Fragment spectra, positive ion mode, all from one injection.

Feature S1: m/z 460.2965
363.3087 999 C20H43O5+ (loss of H3NO3S)
364.3139 280
195.1193 129
335.2552 110
105.0333 76 C7H5O+
191.1026 76
232.1259 72
239.1759 72 C18H23+
265.2508 72 C18H33O+ (loss of C2H13NO7S)
277.1417 72
371.0901 72
133.1002 69 C10H13+
135.1147 69 C10H15+
165.1017 69
211.1666 69 C13H23O2+
303.1854 69
120.0637 66
263.2245 66
ID: [M+NH4]+ of C20H42O8S; a weak lead is CCCCCCCCCCCCOCCOCCOCCOCCOS(=O)(=O)O or something close to it. Class: Organic sulfuric acids and derivatives. This scan alone may not settle the call. Observed at 6.3 min.
Ranked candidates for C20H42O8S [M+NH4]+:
- CCCCCCCCCCCCOCCOCCOCCOCCOS(=O)(=O)O 0.57
- not listed 0.43

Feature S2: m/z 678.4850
678.4778 999 C35H68NO11+ (precursor)
661.4430 286 C35H65O11+ (loss of NH3)
337.1067 215
365.1331 206
662.4551 141
535.3069 127 C26H47O11+ (loss of C9H21N)
121.0643 115 C8H9O+
177.1123 106 C8H17O4+
369.1685 106 C22H25O5+
133.0833 94 C6H13O3+
247.2089 88
349.1805 85
366.1371 85
664.4688 85
379.1521 82
243.1462 77
335.1713 77
416.7251 74
ID: Best ion formula, uncertain: C35H68NO11+. This scan alone may not settle the call. Observed at 6.4 min.

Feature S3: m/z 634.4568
634.4510 999 C33H64NO10+ (precursor)
618.4189 297 C32H60NO10+ (loss of CH4)
617.4181 290 C33H61O10+ (loss of NH3)
177.1149 258
619.4349 242
319.2217 194 C20H31O3+
133.0833 174 C6H13O3+
491.2666 131
620.4430 123
105.0659 103
230.1447 103
339.1551 99 C21H23O4+
121.0656 95 C8H9O+
159.1177 95 C12H15+
221.1411 95
139.0461 91
601.2990 87
127.1158 83
ID: Best ion formula, uncertain: C33H64NO10+. This scan alone may not settle the call. Observed at 6.4 min.

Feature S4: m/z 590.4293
590.4244 999 C31H60NO9+ (precursor)
573.3972 498 C31H57O9+ (loss of NH3)
574.4019 212
177.1081 106
133.0848 100
447.2615 98 C22H39O9+ (loss of C9H21N)
121.0630 90 C8H9O+
575.3907 85
147.0806 79 C10H11O+
221.1351 73 C10H21O5+
336.6979 67
448.2632 61
316.7303 59
135.1146 55 C10H15+
291.2296 51 C19H31O2+
211.1663 49 C13H23O2+
219.2096 49 C16H27+
485.3373 49
ID: C31H60NO9+; most likely C31H56O9 as [M+NH4]+. No structure assigned. This scan alone may not settle the call. Observed at 6.4 min.
Ranked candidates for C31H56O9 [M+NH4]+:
- CCCCCCCCCc1ccc(OCCOCCOCCOCCOCCOCCOCCOCCO)cc1 0.47
- CCCCCCC(C)(C)c1ccc(OCCOCCOCCOCCOCCOCCOCCOCCO)cc1 0.03
- not listed 0.50

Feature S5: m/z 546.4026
529.3732 999 C29H53O8+ (loss of NH3)
546.3979 857 C29H56NO8+ (precursor)
403.2318 340 C20H35O8+ (loss of C9H21N)
530.3731 272
531.3806 221
133.0853 150
247.2011 148
177.1088 142
335.2600 139
235.1270 122
404.2347 114
291.2297 91 C19H31O2+
317.2485 91
279.1562 88 C16H23O4+
121.0595 85
165.0881 82 C10H13O2+
157.0079 74
297.1796 74
ID: C29H56NO8+; most likely C29H52O8 as [M+NH4]+. No structure assigned. This scan alone may not settle the call. Observed at 6.4 min.
Ranked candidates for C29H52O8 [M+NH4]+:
- CCCCCCC(C)(C)c1ccc(OCCOCCOCCOCCOCCOCCOCCO)cc1 0.06
- CCCCCCCCCc1ccc(OCCOCCOCCOCCOCCOCCOCCO)cc1 0.04
- not listed 0.90

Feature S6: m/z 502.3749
485.3440 999 C27H49O7+ (loss of NH3)
407.3339 548 C22H47O6+ (loss of C5H5NO)
502.3743 372 C27H52NO7+ (precursor)
486.3523 365
359.2065 349 C18H31O7+ (loss of C9H21N)
424.3643 202
425.3676 179
291.2328 176
335.2512 149
408.3378 146
292.2339 126
133.0854 113
360.2150 113
487.3573 113
499.3597 106
500.3917 106
205.0716 86
317.2454 86
ID: C27H52NO7+; most likely C27H48O7 as [M+NH4]+. No structure assigned. This scan alone may not settle the call. Observed at 6.4 min.
Ranked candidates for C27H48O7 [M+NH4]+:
- CCCCCCC(C)(C)c1ccc(OCCOCCOCCOCCOCCOCCO)cc1 0.13
- CCCCCCCCCc1ccc(OCCOCCOCCOCCOCCOCCO)cc1 0.03
- not listed 0.84

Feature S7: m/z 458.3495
315.1798 999 C16H27O6+ (loss of C9H21N)
441.3189 446 C25H45O6+ (loss of NH3)
133.0844 221
442.3216 192
317.1912 170 C16H29O6+ (loss of C9H19N)
201.1642 166 C15H21+
440.3468 125
291.2253 111
189.1368 107
175.1516 96
191.1132 92
221.1347 92 C10H21O5+
225.1215 85
247.2010 85
254.1431 81
166.0865 77 C9H12NO2+
209.1172 77 C12H17O3+
271.1371 77
ID: C25H48NO6+; most likely C25H44O6 as [M+NH4]+. No structure assigned. Class: Benzene and substituted derivatives. This scan alone may not settle the call. Observed at 6.5 min.
Ranked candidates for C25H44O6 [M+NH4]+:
- CCCCCCC(C)(C)c1ccc(OCCOCCOCCOCCOCCO)cc1 0.45
- CCCCCCCCCc1ccc(OCCOCCOCCOCCOCCO)cc1 0.05
- CCC(C)CCC(CC)c1ccc(OCCOCCOCCOCCOCCO)cc1 0.03
- CCCCCC(C)(CC)c1ccc(OCCOCCOCCOCCOCCO)cc1 0.03
- not listed 0.44

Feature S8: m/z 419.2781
419.2747 999 C23H40NaO5+ (precursor)
163.0743 301 C10H11O2+
164.0794 103
105.0323 82
417.1858 43
221.1277 29
383.3258 28
166.0813 24
121.0655 23 C8H9O+
133.0874 23
309.1930 23
124.0788 22
131.0823 22
193.0918 22
219.0477 22
417.0819 22
165.0784 21
171.0605 21 C6H12NaO4+
ID: C23H40NaO5+; most likely C23H40O5 as [M+Na]+. No structure assigned. Another ion of the same compound would help confirm this. Observed at 6.5 min.

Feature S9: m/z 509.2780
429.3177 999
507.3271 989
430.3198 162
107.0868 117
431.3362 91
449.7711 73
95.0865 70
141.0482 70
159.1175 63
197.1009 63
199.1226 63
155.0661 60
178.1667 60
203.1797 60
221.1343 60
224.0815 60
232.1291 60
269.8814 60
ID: Best ion formula, uncertain: C22H46NaO9S+. This scan alone may not settle the call. Observed at 6.5 min.

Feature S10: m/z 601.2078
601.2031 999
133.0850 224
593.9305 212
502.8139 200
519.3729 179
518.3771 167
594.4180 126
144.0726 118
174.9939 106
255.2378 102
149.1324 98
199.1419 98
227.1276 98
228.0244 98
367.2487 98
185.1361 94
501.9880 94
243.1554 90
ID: Best ion formula, uncertain: C32H34NaO10+. Another ion of the same compound would help confirm this. Observed at 6.5 min.

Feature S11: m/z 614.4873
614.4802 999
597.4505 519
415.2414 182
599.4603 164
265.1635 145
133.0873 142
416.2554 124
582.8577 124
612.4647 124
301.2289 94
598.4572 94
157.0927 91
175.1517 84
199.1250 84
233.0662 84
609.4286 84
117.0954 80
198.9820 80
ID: Best ion formula, uncertain: C31H68NO10+. This scan alone may not settle the call. Observed at 6.6 min.

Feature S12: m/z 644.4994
644.4908 999 C32H70NO11+ (precursor)
627.4645 250 C32H67O11+ (loss of NH3)
133.0831 106
628.4728 103
301.2707 86 C18H37O3+
562.3984 84
561.3928 80
257.2456 70 C16H33O2+
177.1110 67 C8H17O4+
221.1346 50 C10H21O5+
459.2803 46 C20H43O11+ (loss of C12H27N)
365.1308 44
117.0895 35 C6H13O2+
265.1616 35 C12H25O6+
315.2881 35 C19H39O3+
460.2845 34
178.1145 33
353.2170 33 C16H33O8+
ID: Best ion formula, uncertain: C32H70NO11+. This scan alone may not settle the call. Observed at 6.6 min.
Ranked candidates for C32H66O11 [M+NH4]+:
- CCCCCCCCCCCCOCCOCCOCCOCCOCCOCCOCCOCCOCCOCCO 0.32
- not listed 0.68

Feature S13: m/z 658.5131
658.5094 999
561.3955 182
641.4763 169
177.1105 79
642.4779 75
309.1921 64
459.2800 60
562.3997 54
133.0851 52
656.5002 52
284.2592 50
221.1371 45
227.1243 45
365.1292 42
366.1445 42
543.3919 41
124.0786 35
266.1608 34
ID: Composition C33H72NO11+; not identified further. This scan alone may not settle the call. Observed at 6.6 min.

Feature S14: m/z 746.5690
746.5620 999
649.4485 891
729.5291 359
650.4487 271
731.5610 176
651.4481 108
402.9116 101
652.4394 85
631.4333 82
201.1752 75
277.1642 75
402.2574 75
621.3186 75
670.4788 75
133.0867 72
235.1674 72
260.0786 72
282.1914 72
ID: Best ion formula, uncertain: C37H80NO13+. This scan alone may not settle the call. Observed at 6.6 min.

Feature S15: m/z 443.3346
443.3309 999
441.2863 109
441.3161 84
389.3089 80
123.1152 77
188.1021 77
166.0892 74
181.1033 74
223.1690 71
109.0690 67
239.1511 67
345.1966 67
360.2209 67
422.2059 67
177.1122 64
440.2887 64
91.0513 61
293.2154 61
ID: Best ion formula, uncertain: C23H48NaO6+. Another ion of the same compound would help confirm this. Observed at 6.6 min.

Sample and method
Species: Homo sapiens
MS platform: maXis
Study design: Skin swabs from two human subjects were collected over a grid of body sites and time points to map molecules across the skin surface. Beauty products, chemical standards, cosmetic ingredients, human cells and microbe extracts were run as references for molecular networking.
Material: skin swab
Title: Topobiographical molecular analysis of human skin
